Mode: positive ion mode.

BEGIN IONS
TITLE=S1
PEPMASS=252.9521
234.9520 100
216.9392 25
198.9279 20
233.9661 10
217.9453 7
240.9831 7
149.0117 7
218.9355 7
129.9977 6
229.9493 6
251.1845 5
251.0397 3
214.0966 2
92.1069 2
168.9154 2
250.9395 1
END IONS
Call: Reads as inorganic or metal-containing ion. (p = 0.80). tR 165 s.

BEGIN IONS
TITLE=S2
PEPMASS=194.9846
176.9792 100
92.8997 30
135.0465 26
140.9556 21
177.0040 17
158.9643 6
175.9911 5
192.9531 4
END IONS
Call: Reads as inorganic or metal-containing ion. This scan alone may not settle the call. (p = 0.78). tR 128 s.

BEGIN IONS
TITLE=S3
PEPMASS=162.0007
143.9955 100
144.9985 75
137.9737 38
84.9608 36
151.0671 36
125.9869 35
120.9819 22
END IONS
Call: Reads as inorganic or metal-containing ion. This scan alone may not settle the call. (p = 0.72). tR 74 s.

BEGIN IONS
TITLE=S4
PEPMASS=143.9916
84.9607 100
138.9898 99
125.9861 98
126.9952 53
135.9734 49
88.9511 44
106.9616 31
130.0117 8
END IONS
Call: Reads as inorganic or metal-containing ion. (p = 0.80). tR 99 s.

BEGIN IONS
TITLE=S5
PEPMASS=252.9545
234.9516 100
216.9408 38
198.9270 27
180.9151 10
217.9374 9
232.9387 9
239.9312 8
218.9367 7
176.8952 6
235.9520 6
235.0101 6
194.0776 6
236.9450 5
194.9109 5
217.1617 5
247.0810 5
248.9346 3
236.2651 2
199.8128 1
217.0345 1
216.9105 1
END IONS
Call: Reads as inorganic or metal-containing ion. (p = 0.80). tR 129 s.

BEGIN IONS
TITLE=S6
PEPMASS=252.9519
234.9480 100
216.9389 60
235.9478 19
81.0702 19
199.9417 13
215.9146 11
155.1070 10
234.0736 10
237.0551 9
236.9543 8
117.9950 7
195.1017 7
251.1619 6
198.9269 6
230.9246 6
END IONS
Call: Reads as inorganic or metal-containing ion. (p = 0.80). tR 130 s.

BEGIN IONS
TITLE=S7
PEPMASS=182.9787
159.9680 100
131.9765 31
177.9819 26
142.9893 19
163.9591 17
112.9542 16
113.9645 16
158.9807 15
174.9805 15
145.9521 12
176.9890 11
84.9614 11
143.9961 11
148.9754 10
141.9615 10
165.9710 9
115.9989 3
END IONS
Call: Reads as inorganic or metal-containing ion. This scan alone may not settle the call. (p = 0.78). tR 63 s.

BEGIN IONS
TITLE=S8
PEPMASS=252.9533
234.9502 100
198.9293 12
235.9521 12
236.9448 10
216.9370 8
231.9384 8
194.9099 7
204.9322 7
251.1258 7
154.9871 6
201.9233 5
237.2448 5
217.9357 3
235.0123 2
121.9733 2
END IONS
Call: Reads as inorganic or metal-containing ion. (p = 0.80). tR 94 s.

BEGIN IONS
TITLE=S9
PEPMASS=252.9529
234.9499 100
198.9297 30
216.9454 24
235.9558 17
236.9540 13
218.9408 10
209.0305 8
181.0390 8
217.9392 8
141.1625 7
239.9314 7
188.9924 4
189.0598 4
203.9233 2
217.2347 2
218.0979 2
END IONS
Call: Reads as inorganic or metal-containing ion. (p = 0.80). tR 61 s.

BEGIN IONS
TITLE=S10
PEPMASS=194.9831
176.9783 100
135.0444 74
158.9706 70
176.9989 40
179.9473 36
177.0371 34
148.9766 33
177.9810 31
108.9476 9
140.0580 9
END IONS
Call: Reads as inorganic or metal-containing ion. This scan alone may not settle the call. (p = 0.78). tR 81 s.

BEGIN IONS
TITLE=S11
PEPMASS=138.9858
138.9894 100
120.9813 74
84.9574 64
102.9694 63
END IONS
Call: Reads as inorganic or metal-containing ion. This scan alone may not settle the call. (p = 0.70). tR 159 s.

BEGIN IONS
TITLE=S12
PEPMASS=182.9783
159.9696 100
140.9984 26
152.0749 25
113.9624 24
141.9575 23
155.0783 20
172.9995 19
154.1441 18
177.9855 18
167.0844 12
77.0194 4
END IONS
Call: Reads as inorganic or metal-containing ion. This scan alone may not settle the call. (p = 0.77). tR 101 s.

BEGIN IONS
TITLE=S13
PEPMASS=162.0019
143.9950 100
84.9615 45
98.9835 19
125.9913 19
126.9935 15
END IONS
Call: Reads as inorganic or metal-containing ion. This scan alone may not settle the call. (p = 0.72). tR 132 s.

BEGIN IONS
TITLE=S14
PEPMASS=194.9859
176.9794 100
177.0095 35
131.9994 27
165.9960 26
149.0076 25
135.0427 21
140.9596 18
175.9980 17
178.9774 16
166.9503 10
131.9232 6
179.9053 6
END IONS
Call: Reads as inorganic or metal-containing ion. This scan alone may not settle the call. (p = 0.72). tR 97 s.

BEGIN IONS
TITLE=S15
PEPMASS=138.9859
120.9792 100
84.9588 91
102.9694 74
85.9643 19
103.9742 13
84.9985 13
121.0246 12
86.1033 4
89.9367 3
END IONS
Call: Reads as inorganic or metal-containing ion. This scan alone may not settle the call. (p = 0.57). tR 90 s.

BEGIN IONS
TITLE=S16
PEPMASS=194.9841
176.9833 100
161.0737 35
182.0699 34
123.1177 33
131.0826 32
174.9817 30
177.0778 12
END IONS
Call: Reads as inorganic or metal-containing ion. This scan alone may not settle the call. (p = 0.78). tR 173 s.

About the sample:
Acquired on: maXis
Run details: method: C18 reverse phase, ESI positive, maXis; run type: pooled QC
Study: Shiseido skin samples
Tags: skin, beauty products
